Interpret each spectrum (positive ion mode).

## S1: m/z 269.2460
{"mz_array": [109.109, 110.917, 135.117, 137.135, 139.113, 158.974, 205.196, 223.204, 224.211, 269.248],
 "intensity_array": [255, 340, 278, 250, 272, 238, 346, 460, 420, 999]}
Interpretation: Ion formula probably C17H33O2+. Much of the strong signal is not assigned to this ion. Eluted at 501 s.

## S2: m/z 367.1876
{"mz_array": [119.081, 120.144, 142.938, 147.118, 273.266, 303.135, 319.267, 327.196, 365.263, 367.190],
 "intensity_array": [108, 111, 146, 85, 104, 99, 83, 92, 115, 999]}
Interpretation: Ion formula probably C21H28NaO4+. Eluted at 435 s.

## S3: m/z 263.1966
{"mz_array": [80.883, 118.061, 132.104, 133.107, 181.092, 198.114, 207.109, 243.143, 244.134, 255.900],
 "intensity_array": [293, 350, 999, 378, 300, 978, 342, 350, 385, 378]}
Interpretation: Ion formula probably C12H27N2O4+. Much of the strong signal is not assigned to this ion. Eluted at 62 s.

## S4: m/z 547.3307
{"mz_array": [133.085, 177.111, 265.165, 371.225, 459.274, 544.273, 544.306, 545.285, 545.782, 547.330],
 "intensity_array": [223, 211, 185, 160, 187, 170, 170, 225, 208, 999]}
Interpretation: Ion formula probably C24H51O13+. Eluted at 183 s.

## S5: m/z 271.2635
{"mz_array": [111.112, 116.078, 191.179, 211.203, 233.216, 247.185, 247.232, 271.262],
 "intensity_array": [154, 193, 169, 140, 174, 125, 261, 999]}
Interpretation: Ion formula probably C17H35O2+. A better scan would help confirm this. Eluted at 485 s.

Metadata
Organism or sample type: Homo sapiens
MS platform: maXis
Preparation in this study: Skin swabs extracted in 50% ethanol, analysed by LC-MS/MS on a Bruker maXis qTOF.
Material: facial skin swab
Time: day 10
Dataset: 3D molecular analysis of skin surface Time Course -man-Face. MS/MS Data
